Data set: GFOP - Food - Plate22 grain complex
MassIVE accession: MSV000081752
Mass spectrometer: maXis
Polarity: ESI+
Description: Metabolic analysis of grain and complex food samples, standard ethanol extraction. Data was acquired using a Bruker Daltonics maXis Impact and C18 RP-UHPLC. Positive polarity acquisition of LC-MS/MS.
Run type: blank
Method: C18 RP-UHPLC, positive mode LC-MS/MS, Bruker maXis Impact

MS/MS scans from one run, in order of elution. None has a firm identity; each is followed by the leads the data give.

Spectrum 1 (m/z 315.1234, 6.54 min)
105.0343(391)(C7H5O+ benzoyl)  106.0353(22)  149.0597(999)(C9H9O2+ (piece *CCOC(=O)c1ccccc1))  150.0629(141)
Result: Likely Diethylene glycol dibenzoate, O=C(OCCOCCOC(=O)c1ccccc1)c1ccccc1 (C18H18O5, [M+H]+). Confidence 0.84.
Possible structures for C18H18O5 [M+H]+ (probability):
- Diethylene glycol dibenzoate, O=C(OCCOCCOC(=O)c1ccccc1)c1ccccc1, p=0.84
- other, p=0.16

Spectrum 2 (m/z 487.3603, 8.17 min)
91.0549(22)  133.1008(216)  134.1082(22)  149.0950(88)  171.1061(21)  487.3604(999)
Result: Fragments with one fitting formula: 133.1008 C10H13+, 91.0549 C7H7+. No confident formula. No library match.

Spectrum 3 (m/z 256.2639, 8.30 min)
88.0756(38)(C4H10NO+ (C12H24 lost))  102.0918(104)(C5H12NO+ (C11H22 lost))  116.1058(22)  144.1374(24)(C8H18NO+ (C8H16 lost))  256.2636(999)(C16H34NO+ precursor)
Result: Likely formula C16H33NO ([M+H]+, ion C16H34NO+). Confidence 0.88.
Possible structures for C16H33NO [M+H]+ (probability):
- N-methylpentadecanamide, CCCCCCCCCCCCCCC(=O)NC, p=0.07
- N,N-dimethyltetradecanamide, CCCCCCCCCCCCCC(=O)N(C)C, p=0.04
- N-undecylpentanamide, CCCCCCCCCCCNC(=O)CCCC, p=0.03
- other, p=0.86

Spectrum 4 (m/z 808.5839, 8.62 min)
86.0980(103)  95.0866(43)  146.9828(892)(C2H5NaO4P+)  147.9872(39)  164.9889(48)  184.0739(486)  265.2521(56)(C18H33O+)  467.2535(51)(C23H41NaO6P+)  504.3466(76)(C26H51NO6P+)  526.3282(38)  603.5329(373)  604.5368(148)  605.5450(49)  625.5164(727)  626.5204(390)  627.5265(97)  723.5123(38)  749.5094(705)(C41H75NaO8P+ (C3H9N lost))  750.5173(320)(C41H76NaO8P+•)  751.5238(69)(C41H77NaO8P+ (C3H7N lost))  806.5477(44)  808.5840(999)(C44H84NNaO8P+ precursor)
Result: Likely formula C44H84NO8P ([M+Na]+, ion C44H84NNaO8P+). Confidence 0.71.

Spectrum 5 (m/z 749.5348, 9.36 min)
67.0506(48)  137.1335(53)(C10H17+)  148.9992(158)(C4H6O4P+)  184.0752(98)  194.9995(77)  239.2375(68)(C16H31O+)  240.2416(59)  265.2543(87)  339.2939(51)  575.5205(50)  576.4999(48)  577.5200(999)(C37H69O4+ (C3H9O6P lost))  578.5208(396)  579.5265(167)  603.5364(136)(C39H71O4+ (CH7O6P lost))  604.5421(59)  605.5456(107)  625.5184(153)(C34H74O7P+ (C6H4O3 lost))  626.5229(118)  747.4913(69)  749.5378(48)(C40H78O10P+ precursor)
Result: Likely formula C40H77O10P ([M+H]+, ion C40H78O10P+). Confidence 0.92.

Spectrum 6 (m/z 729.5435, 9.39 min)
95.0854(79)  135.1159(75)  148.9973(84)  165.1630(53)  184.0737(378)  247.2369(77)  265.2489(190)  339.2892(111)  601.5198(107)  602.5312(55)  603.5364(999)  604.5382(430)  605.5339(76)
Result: Fragments with one fitting formula: 165.1630 C12H21+, 95.0854 C7H11+. No confident formula. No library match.

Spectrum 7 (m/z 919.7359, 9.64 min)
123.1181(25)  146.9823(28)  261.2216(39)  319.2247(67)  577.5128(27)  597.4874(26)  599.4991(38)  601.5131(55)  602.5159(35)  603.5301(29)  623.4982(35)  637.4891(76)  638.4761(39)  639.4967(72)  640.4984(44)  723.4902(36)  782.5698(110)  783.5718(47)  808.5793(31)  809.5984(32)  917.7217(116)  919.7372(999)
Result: Best ion formula, uncertain: C57H100NaO7+.

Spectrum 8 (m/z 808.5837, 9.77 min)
83.0886(29)  86.0982(107)  95.0862(32)  146.9821(922)(C2H5NaO4P+)  147.9866(27)  164.9924(56)(C2H7NaO5P+)  184.0733(294)  265.2591(55)  467.2476(40)  504.3424(44)(C24H52NNaO6P+)  603.5374(247)  604.5407(143)  605.5468(36)  623.5016(26)  625.5174(531)  626.5206(278)  627.5275(37)  749.5093(688)(C41H75NaO8P+ (C3H9N lost))  750.5100(261)  751.5196(38)  806.5383(30)  808.5839(999)(C44H84NNaO8P+ precursor)
Result: Likely formula C44H84NO8P ([M+Na]+, ion C44H84NNaO8P+). Confidence 0.71.

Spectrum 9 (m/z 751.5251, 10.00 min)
81.0712(52)  121.1014(61)(C9H13+)  148.9971(402)(C2H7NaO4P+)  184.0718(79)  239.2372(77)(C16H31O+)  265.2534(52)(C18H33O+)  313.2735(73)(C19H37O3+)  339.2890(83)(C21H39O3+)  469.2762(83)  577.5181(999)  578.5225(422)  579.5261(61)  603.5325(211)  604.5376(100)  607.5554(104)  625.5176(265)  626.5146(157)  748.4886(54)  749.5114(90)  749.7625(178)  750.0151(162)  751.5254(382)(C41H77NaO8P+ precursor)
Result: Tentatively CCCCCCCCC=CCCCCCCCC(=O)OCC(COP(=O)(O)OCC)OC(=O)CCCCCCCC=CCCCCCCCC or a related isomer (C41H77O8P, [M+Na]+). Confidence 0.60.
Possible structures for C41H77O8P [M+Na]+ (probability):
- CCCCCCCCC=CCCCCCCCC(=O)OCC(COP(=O)(O)OCC)OC(=O)CCCCCCCC=CCCCCCCCC, p=0.60
- other, p=0.40

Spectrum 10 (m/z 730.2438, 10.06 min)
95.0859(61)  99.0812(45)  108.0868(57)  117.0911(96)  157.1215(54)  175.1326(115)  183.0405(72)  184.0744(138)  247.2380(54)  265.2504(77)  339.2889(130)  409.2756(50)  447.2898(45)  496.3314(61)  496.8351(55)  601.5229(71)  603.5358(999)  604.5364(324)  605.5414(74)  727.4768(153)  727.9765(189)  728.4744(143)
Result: Fragments with one fitting formula: 117.0911 C6H13O2+, 95.0859 C7H11+. No confident formula. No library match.

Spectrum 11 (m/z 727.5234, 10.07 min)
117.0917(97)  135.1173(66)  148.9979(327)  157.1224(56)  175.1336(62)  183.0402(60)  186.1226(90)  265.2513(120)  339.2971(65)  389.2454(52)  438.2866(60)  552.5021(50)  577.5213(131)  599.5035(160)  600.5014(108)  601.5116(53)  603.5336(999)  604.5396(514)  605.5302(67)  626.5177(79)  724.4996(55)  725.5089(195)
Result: Fragments with one fitting formula: 157.1224 C9H17O2+, 135.1173 C10H15+, 117.0917 C6H13O2+. No confident formula. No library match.

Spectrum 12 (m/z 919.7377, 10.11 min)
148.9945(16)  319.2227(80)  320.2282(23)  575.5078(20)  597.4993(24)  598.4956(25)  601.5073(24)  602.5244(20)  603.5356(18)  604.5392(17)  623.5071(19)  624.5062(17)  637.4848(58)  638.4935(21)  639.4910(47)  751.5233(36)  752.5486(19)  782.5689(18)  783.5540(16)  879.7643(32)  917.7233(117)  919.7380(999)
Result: Best ion formula, uncertain: C57H100NaO7+. A better scan would help confirm this.

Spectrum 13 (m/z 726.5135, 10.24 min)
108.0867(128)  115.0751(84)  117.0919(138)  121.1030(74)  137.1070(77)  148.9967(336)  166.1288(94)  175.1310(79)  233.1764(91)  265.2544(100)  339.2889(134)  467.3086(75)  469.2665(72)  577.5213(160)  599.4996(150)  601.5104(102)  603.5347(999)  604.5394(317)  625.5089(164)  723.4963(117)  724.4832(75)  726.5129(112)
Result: Fragments with one fitting formula: 137.1070 C8H13N2+. No confident formula. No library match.

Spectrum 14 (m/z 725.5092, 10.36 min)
95.0856(114)(C7H11+)  108.0859(125)  117.0914(230)(C6H13O2+)  148.9987(429)  166.1281(133)  175.1327(293)(C9H19O3+)  186.1236(142)  195.1490(152)  265.2534(175)(C18H33O+)  339.2931(122)  389.2547(123)  551.4996(144)  577.5253(164)  599.5018(225)(C39H67O4+ (C2H7O4P lost))  600.5084(127)(C39H68O4+•)  601.5112(140)  603.5355(999)(C39H71O4+ (C2H3O4P lost))  604.5380(305)  625.5172(358)(C41H69O4+ (H5O4P lost))  626.5214(133)  723.4985(152)  725.5069(324)(C41H74O8P+ precursor)
Result: Best ion formula, uncertain: C41H74O8P+. A better scan would help confirm this. Confidence 0.74.
Possible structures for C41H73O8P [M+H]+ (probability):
- CCCCCC=CCC=CCCCCCCCC(=O)OCC(COP(=O)(O)OCC)OC(=O)CCCCCCCC=CCC=CCCCCC, p=0.29
- CCC=CCC=CCC=CCCCCCCCCCC(=O)OC(COC(=O)CCCCCCCC=CCCCCCC)COP(=O)(O)OCC, p=0.05
- other, p=0.66

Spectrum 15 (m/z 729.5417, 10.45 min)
108.0859(237)  117.0929(186)  137.1037(94)  148.9973(148)  215.1439(91)(C15H19O+)  233.1740(114)(C12H25O4+)  265.2520(175)(C18H33O+)  339.2883(177)(C21H39O3+)  351.2281(89)(C17H36O5P+)  380.2459(154)(C22H37O3P+•)  438.2875(146)  447.2939(105)  467.3076(89)  496.3326(163)  525.3548(132)  554.3710(91)  583.3881(129)  583.8956(102)  601.5154(111)  603.5364(999)(C39H71O4+ (C2H7O4P lost))  604.5393(469)  726.5217(103)
Result: Likely formula C41H77O8P ([M+H]+, ion C41H78O8P+). Confidence 0.84.
Possible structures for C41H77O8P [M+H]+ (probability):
- CCCCCCCCC=CCCCCCCCC(=O)OCC(COP(=O)(O)OCC)OC(=O)CCCCCCCC=CCCCCCCCC, p=0.30
- CCCCCCCC=CCCCCCCCC(=O)OCC(COP(=O)(O)OCC)OC(=O)CCCCCCCC=CCCCCCCCCC, p=0.06
- CCCCCCCCC=CCCCCCCCC(=O)OCC(COP(=O)(O)CCO)OC(=O)CCCCCCCC=CCCCCCCCC, p=0.05
- CCCCCCCCC=CCCCCCCCC(=O)OCC(COP(=O)(OC)OC)OC(=O)CCCCCCCC=CCCCCCCCC, p=0.04
- other, p=0.55
